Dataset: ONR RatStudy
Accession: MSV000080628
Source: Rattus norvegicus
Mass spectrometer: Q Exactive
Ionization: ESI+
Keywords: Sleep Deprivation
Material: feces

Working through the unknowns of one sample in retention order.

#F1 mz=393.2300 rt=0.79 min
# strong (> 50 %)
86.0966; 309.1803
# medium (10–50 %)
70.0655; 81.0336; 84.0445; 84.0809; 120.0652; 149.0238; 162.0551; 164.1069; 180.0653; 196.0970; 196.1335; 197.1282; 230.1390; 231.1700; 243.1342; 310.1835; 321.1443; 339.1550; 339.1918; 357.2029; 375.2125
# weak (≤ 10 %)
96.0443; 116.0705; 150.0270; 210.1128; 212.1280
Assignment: Fragments with one fitting formula: 120.0652 C4H10NO3+, 116.0705 C5H10NO2+, 86.0966 C5H12N+, 84.0809 C5H10N+, 84.0445 C4H6NO+, 70.0655 C4H8N+. Commonly read as 86.0966 (leucine or isoleucine immonium), 70.0655 (proline immonium), though other structures fit.

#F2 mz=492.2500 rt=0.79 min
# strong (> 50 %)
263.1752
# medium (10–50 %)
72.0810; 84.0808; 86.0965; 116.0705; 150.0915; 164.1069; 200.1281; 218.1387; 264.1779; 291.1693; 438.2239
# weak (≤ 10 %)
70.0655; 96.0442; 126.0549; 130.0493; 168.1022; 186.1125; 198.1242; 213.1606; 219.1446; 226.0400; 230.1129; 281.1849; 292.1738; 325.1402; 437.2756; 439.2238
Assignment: Fragments with one fitting formula: 116.0705 C5H10NO2+, 86.0965 C5H12N+, 84.0808 C5H10N+, 72.0810 C4H10N+, 70.0655 C4H8N+. Commonly read as 86.0965 (leucine or isoleucine immonium), though other structures fit.

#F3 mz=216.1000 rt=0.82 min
# strong (> 50 %)
121.0648 [C8H9O+ (C3H6NNaO lost)]; 189.0435
# medium (10–50 %)
70.0655 [C4H8N+ (C7H7NaO2 lost)]; 72.0811 [C4H10N+ (C7H5NaO2 lost)]; 86.0966 [C5H12N+ (C6H3NaO2 lost)]; 96.0444 [C5H6NO+ (C6H9NaO lost)]; 111.0441 [C6H7O2+ (C5H8NNa lost)]; 151.0755 [C9H11O2+ (C2H4NNa lost)]; 152.1071 [C9H14NO+ (C2HNaO lost)]; 155.0703 [C9H10NNa+•]; 168.0541; 170.1176; 171.0329; 173.0811 [C9H12NNaO+•]; 198.1124; 207.0543; 216.1025
# weak (≤ 10 %)
81.0701 [C6H9+ (C5H6NNaO2 lost)]; 84.0809 [C5H10N+ (C6H5NaO2 lost)]; 93.0699 [C7H9+ (C4H6NNaO2 lost)]; 122.0681; 128.1069 [C7H14NO+ (C4HNaO lost)]; 135.0806 [C9H11O+ (C2H4NNaO lost)]; 137.0596 [C8H9O2+ (C3H6NNa lost)]; 153.0911 [C9H13O2+ (C2H2NNa lost)]; 179.0704; 181.0858; 197.0810
Assignment: Ion C11H15NNaO2+, likely [M+Na]+ of C11H15NO2; structure open. This ion alone may not settle the call. (p = 0.77)

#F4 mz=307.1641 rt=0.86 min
# strong (> 50 %)
100.0757 [C5H10NO+]; 207.1129 [C11H15N2O2+ (C5H8O2 lost)]; 307.1642 [C16H23N2O4+ (precursor)]
# medium (10–50 %)
70.0655 [C4H8N+]; 84.0810 [C5H10N+]; 86.0965 [C5H12N+]; 101.0597 [C5H9O2+]; 208.1164
# weak (≤ 10 %)
55.0547 [C4H7+]; 72.0812 [C4H10N+]; 83.0491; 84.0443; 98.0598; 101.0710; 101.0789; 104.0526; 108.0444 [C6H6NO+ (C10H17NO3 lost)]; 116.0703; 119.0487; 126.0551 [C6H8NO2+ (C10H15NO2 lost)]; 129.1019 [C6H13N2O+ (C10H10O3 lost)]; 130.0859 [C6H12NO2+ (C10H11NO2 lost)]; 186.0582; 211.1058; 247.1344; 272.1491; 289.1197; 290.1589
Assignment: Ion formula probably C16H23N2O4+. This spectrum alone may not be enough to confirm it. (p = 0.61)

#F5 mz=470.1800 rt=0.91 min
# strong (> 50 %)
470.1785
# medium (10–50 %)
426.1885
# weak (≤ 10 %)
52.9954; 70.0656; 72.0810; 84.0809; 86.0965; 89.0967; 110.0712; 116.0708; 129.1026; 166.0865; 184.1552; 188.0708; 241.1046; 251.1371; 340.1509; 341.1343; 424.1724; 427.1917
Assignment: Losses from the precursor: CO2 to 426.1885, CH2O2 to 424.1724. Fragments with one fitting formula: 116.0708 C5H10NO2+, 86.0965 C5H12N+, 72.0810 C4H10N+, 70.0656 C4H8N+. Commonly read as 70.0656 (proline immonium), though other structures fit.

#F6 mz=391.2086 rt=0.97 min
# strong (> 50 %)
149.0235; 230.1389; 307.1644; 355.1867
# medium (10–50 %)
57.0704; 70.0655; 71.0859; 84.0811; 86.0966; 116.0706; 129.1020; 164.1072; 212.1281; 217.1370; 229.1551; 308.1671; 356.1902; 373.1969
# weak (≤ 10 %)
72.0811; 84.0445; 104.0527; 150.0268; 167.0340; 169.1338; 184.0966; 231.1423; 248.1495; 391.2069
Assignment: Losses from the precursor: H2O to 373.1969, 2 H2O to 355.1867, C6H10O5 to 229.1551. Fragments with one fitting formula: 116.0706 C5H10NO2+, 86.0966 C5H12N+, 84.0811 C5H10N+, 84.0445 C4H6NO+, 72.0811 C4H10N+, 71.0859 C5H11+, 70.0655 C4H8N+, 57.0704 C4H9+. Commonly read as 86.0966 (leucine or isoleucine immonium), though other structures fit.

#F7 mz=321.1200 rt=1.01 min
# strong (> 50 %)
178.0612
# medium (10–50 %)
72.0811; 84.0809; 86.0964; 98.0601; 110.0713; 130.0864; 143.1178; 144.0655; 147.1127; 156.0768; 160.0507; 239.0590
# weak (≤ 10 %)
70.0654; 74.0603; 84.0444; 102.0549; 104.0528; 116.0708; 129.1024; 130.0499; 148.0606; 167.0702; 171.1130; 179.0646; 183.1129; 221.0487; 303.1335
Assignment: Tentative formulas, best first: C14H17N4O5+, score 0.13. Fragments with one fitting formula: 144.0655 C6H10NO3+, 86.0964 C5H12N+, 84.0809 C5H10N+, 84.0444 C4H6NO+, 72.0811 C4H10N+, 70.0654 C4H8N+. Commonly read as 84.0809 (lysine or pipecolate immonium), though other structures fit.

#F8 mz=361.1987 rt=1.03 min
# strong (> 50 %)
86.0965 [C5H12N+]
# medium (10–50 %)
199.1804 [C11H23N2O+ (C5H6O6 lost)]; 200.1281 [C10H18NO3+ (C6H11NO4 lost)]; 227.1755 [C12H23N2O2+ (C4H6O5 lost)]; 307.1643 [C16H23N2O4+ (3 H2O lost)]; 325.1754 [C16H25N2O5+ (2 H2O lost)]
# weak (≤ 10 %)
69.0702; 70.0654 [C4H8N+]; 72.0812 [C4H10N+]; 74.0604 [C3H8NO+]; 84.0809 [C5H10N+]; 87.0998; 96.0445; 116.0704 [C5H10NO2+]; 128.0706; 132.1020; 140.0689; 164.1068 [C10H14NO+ (C6H15NO6 lost)]; 182.1171; 194.0814; 200.1842; 201.1315; 203.1030; 218.1379 [C10H20NO4+ (C6H9NO3 lost)]; 231.0968; 247.1293 [C10H19N2O5+ (C6H10O2 lost)]; 308.1667; 343.1884
Assignment: Ion C16H29N2O7+, likely [M+H]+ of C16H28N2O7; structure open. (p = 0.88)

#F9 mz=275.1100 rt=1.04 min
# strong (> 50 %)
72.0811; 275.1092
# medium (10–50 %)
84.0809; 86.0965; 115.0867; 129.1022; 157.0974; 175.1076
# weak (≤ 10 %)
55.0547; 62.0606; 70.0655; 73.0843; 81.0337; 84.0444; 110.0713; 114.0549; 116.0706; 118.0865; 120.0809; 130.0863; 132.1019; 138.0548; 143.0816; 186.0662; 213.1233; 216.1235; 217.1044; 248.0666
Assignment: Tentative formulas, best first: C8H15N6O5+, score 0.14. Fragments with one fitting formula: 120.0809 C8H10N+, 118.0865 C5H12NO2+, 115.0867 C5H11N2O+, 86.0965 C5H12N+, 84.0809 C5H10N+, 72.0811 C4H10N+, 70.0655 C4H8N+, 55.0547 C4H7+. Commonly read as 86.0965 (leucine or isoleucine immonium), 84.0809 (lysine or pipecolate immonium), though other structures fit.

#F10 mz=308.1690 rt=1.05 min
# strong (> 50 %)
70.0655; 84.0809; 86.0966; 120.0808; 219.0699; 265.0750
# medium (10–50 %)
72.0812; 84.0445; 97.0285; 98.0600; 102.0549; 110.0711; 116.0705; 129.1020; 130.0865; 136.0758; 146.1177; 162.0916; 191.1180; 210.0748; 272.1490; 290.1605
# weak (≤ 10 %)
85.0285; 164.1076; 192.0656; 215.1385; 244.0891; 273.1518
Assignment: Losses from the precursor: 2 H2O to 272.1490, C6H10O5 to 146.1177. Fragments with one fitting formula: 120.0808 C8H10N+, 116.0705 C5H10NO2+, 102.0549 C4H8NO2+, 86.0966 C5H12N+, 85.0285 C4H5O2+, 84.0809 C5H10N+, 84.0445 C4H6NO+, 72.0812 C4H10N+, 70.0655 C4H8N+. Commonly read as 120.0808 (phenylalanine immonium), 86.0966 (leucine or isoleucine immonium), 84.0809 (lysine or pipecolate immonium), though other structures fit.

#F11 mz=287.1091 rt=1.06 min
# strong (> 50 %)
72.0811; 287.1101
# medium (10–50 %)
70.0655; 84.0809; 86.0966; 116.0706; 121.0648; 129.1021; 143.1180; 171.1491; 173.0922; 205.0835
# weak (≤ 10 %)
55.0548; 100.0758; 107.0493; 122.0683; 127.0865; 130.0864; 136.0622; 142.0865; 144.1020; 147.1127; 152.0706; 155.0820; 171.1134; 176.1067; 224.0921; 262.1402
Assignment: Fragments with one fitting formula: 86.0966 C5H12N+, 84.0809 C5H10N+, 72.0811 C4H10N+, 70.0655 C4H8N+, 55.0548 C4H7+. Commonly read as 86.0966 (leucine or isoleucine immonium), 84.0809 (lysine or pipecolate immonium), 70.0655 (proline immonium), though other structures fit.

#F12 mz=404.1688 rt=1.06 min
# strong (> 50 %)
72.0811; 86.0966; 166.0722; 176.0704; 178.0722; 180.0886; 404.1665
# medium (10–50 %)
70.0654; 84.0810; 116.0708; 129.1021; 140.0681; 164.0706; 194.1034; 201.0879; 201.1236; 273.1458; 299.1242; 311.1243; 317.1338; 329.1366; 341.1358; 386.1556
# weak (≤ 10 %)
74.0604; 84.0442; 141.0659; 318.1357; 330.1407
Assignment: Losses from the precursor: C2H5NO2 to 329.1366, C8H13NO5 to 201.0879. Fragments with one fitting formula: 116.0708 C5H10NO2+, 86.0966 C5H12N+, 84.0810 C5H10N+, 84.0442 C4H6NO+, 74.0604 C3H8NO+, 72.0811 C4H10N+, 70.0654 C4H8N+. Commonly read as 86.0966 (leucine or isoleucine immonium), 84.0810 (lysine or pipecolate immonium), 70.0654 (proline immonium), though other structures fit.

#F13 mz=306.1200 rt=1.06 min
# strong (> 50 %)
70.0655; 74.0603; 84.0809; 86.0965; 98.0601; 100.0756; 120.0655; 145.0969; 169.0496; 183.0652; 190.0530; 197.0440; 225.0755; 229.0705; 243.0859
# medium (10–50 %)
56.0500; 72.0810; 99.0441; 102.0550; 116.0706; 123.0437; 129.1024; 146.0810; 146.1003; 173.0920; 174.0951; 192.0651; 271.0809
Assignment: Tentative formulas, best first: C12H20NO8+, score 0.29. Fragments with one fitting formula: 146.0810 C6H12NO3+, 120.0655 C4H10NO3+, 116.0706 C5H10NO2+, 102.0550 C4H8NO2+, 86.0965 C5H12N+, 84.0809 C5H10N+, 74.0603 C3H8NO+, 72.0810 C4H10N+, 70.0655 C4H8N+, 56.0500 C3H6N+. Commonly read as 86.0965 (leucine or isoleucine immonium), 84.0809 (lysine or pipecolate immonium), 70.0655 (proline immonium), though other structures fit.

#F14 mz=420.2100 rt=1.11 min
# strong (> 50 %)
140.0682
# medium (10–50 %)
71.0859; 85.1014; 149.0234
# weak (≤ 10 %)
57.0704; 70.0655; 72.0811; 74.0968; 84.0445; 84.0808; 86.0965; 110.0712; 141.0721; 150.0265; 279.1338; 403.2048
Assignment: Fragments with one fitting formula: 85.1014 C6H13+, 71.0859 C5H11+, 70.0655 C4H8N+, 57.0704 C4H9+.

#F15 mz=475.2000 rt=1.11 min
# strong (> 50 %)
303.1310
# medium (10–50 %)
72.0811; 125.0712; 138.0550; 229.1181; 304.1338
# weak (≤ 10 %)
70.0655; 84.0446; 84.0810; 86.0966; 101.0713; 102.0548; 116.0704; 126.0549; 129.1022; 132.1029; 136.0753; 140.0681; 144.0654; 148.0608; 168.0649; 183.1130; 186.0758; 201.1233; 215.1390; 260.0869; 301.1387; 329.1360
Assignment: Fragments with one fitting formula: 144.0654 C6H10NO3+, 116.0704 C5H10NO2+, 86.0966 C5H12N+, 84.0810 C5H10N+, 72.0811 C4H10N+.

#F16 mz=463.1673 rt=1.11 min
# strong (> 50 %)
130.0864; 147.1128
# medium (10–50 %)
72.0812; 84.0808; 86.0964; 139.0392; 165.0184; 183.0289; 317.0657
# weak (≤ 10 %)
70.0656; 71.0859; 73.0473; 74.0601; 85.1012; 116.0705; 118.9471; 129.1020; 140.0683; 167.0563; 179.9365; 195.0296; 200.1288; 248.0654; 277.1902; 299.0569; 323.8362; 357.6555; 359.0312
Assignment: Tentative formulas, best first: C17H27N4O11+, score 0.17. Fragments with one fitting formula: 86.0964 C5H12N+, 84.0808 C5H10N+, 72.0812 C4H10N+, 70.0656 C4H8N+. Commonly read as 84.0808 (lysine or pipecolate immonium), though other structures fit.

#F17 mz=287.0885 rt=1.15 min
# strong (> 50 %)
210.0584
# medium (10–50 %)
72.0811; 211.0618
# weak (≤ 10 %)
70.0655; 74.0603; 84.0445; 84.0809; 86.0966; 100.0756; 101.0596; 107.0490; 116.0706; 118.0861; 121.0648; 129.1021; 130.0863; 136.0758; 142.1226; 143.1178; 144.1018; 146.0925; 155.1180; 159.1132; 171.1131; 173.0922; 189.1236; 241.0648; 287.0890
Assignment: Ion formula probably C14H16NaO5+. This ion alone may not settle the call. Much of the strong signal is not assigned to this ion.

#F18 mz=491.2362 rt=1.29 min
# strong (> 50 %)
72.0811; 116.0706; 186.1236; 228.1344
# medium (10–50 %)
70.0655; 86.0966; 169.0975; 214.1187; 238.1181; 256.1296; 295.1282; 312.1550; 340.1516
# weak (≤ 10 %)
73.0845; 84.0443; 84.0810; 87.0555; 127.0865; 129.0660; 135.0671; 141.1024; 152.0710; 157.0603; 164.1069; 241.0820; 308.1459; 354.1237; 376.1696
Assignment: Fragments with one fitting formula: 116.0706 C5H10NO2+, 87.0555 C3H7N2O+, 86.0966 C5H12N+, 84.0810 C5H10N+, 84.0443 C4H6NO+, 72.0811 C4H10N+, 70.0655 C4H8N+. Commonly read as 86.0966 (leucine or isoleucine immonium), 70.0655 (proline immonium), though other structures fit.

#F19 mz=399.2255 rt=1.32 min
# strong (> 50 %)
86.0965 [C5H12N+]; 128.1070 [C7H14NO+]; 244.1290 [C10H18N3O4+ (C8H13NO2 lost)]; 399.2242 [C18H31N4O6+ (precursor)]
# medium (10–50 %)
70.0655 [C4H8N+]; 84.0810 [C5H10N+]; 129.1021 [C6H13N2O+]; 156.1017 [C8H14NO2+]; 226.1180 [C10H16N3O3+ (C8H15NO3 lost)]
# weak (≤ 10 %)
71.0859; 72.0811 [C4H10N+]; 84.0446; 87.0998; 110.0712 [C5H8N3+]; 114.1025; 115.0501; 116.0702 [C5H10NO2+]; 129.0545; 129.1105; 130.0867; 140.0682; 147.0653; 150.0913; 181.0975; 187.0709; 187.1078 [C8H15N2O3+]; 227.1032 [C10H15N2O4+ (C8H16N2O2 lost)]; 245.1336
Assignment: Ion C18H31N4O6+, likely [M+H]+ of C18H30N4O6; structure open. (p = 0.75)
